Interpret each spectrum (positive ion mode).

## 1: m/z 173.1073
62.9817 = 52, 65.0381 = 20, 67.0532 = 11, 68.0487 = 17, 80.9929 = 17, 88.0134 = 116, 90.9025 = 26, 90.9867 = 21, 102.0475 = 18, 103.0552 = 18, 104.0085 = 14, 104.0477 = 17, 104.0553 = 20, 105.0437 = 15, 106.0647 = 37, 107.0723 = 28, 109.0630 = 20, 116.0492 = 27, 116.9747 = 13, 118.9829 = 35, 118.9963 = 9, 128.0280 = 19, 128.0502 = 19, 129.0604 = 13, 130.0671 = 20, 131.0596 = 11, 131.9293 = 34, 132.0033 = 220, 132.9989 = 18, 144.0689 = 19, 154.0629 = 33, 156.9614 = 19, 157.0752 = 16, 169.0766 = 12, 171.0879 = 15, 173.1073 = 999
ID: Tentative composition C11H13N2+. A better scan would help confirm this. RT 28.2 min.

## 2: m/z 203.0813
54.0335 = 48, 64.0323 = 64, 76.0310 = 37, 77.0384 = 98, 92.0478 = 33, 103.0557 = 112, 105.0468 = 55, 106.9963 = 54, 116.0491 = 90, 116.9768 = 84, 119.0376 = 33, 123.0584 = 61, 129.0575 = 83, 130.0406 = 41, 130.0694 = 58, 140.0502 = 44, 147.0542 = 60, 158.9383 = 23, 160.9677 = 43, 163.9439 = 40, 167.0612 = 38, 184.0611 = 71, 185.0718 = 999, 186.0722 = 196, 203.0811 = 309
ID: Likely Vasicinone, O=c1c2ccccc2nc2n1CCC2O (C11H10N2O2, [M+H]+). Class: Diazanaphthalenes. A better scan would help confirm this. Confidence 0.81. RT 28.2 min.
Peak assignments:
  203.0811: C11H11N2O2+ (precursor)
  185.0718: C11H9N2O+ loss of H2O
  140.0502: C10H6N+ loss of CH5NO2
  116.0491: C8H6N+ loss of C3H5NO2
  77.0384: C6H5+ phenyl
  54.0335: C3H4N+
Candidates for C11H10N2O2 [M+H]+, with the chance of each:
  Vasicinone, O=c1c2ccccc2nc2n1CCC2O, p=0.81
  none of these, p=0.19

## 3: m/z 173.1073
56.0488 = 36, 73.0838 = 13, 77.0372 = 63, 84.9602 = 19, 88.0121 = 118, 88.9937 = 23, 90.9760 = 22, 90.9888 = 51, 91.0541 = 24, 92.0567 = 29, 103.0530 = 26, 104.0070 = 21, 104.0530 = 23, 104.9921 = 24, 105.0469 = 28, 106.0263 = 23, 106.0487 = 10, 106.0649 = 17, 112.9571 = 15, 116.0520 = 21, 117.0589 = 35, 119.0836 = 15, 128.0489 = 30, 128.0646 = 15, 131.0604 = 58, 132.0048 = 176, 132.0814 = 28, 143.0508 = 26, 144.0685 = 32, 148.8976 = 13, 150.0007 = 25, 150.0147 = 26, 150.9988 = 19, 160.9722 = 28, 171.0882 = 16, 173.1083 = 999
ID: Tentative composition C11H13N2+. RT 28.2 min.

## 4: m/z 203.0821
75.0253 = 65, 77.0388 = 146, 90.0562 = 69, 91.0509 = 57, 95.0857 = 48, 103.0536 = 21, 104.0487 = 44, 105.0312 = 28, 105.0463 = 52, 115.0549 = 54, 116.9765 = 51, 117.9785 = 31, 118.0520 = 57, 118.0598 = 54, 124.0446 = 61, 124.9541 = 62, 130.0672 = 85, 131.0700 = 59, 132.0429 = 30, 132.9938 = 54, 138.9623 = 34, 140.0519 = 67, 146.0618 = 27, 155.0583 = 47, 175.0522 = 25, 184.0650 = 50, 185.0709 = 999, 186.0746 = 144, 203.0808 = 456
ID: Likely Vasicinone, O=c1c2ccccc2nc2n1CCC2O (C11H10N2O2, [M+H]+). Class: Diazanaphthalenes. A better scan would help confirm this. Confidence 0.81. RT 28.2 min.
Peak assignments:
  203.0808: C11H11N2O2+ (precursor)
  185.0709: C11H9N2O+ loss of H2O
  115.0549: C9H7+ loss of C2H4N2O2
  104.0487: C7H6N+ loss of C4H5NO2
  77.0388: C6H5+ phenyl
Candidates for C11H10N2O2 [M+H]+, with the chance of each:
  Vasicinone, O=c1c2ccccc2nc2n1CCC2O, p=0.81
  none of these, p=0.19

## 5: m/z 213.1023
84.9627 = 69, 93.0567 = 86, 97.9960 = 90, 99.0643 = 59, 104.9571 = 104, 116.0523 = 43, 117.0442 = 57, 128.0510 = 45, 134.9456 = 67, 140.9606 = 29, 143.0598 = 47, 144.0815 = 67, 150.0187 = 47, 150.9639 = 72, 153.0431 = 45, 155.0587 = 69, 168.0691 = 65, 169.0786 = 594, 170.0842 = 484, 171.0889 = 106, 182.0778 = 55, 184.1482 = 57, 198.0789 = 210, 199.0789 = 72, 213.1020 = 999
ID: The ion is C13H13N2O+. A better scan would help confirm this. RT 28.2 min.

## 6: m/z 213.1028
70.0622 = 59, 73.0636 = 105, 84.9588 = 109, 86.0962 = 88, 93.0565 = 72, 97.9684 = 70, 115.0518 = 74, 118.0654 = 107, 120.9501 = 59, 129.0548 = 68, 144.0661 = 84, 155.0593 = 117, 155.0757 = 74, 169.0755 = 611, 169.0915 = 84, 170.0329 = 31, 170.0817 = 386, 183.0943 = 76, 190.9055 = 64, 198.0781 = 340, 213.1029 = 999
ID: The ion is C13H13N2O+. A better scan would help confirm this. RT 28.2 min.

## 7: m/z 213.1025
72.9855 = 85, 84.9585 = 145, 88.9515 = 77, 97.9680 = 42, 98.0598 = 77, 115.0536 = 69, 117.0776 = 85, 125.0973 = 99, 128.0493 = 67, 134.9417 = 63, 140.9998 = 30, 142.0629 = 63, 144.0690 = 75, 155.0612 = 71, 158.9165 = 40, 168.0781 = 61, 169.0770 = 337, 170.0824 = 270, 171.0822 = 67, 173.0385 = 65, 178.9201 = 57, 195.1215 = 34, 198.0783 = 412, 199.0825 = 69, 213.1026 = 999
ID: Likely formula C13H12N2O ([M+H]+, ion C13H13N2O+). RT 28.2 min.

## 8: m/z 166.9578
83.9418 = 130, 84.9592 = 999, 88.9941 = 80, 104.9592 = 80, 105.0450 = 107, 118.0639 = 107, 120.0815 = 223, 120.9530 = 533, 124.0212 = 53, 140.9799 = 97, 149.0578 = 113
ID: Likely inorganic or metal-containing ion. Confidence 0.80. RT 28.3 min.

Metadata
Organism: Pseudomonas aeruginosa
Mass spectrometer: timsTOF Pro
Strain: isolate ESP083
Material: bacterial cell pellet
Time: grown to OD600 about 2
Medium: LB medium
Extract: methanol
Method: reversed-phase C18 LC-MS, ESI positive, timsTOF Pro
Title: Pseudomonas aeruginosa clinical isolates
Accession: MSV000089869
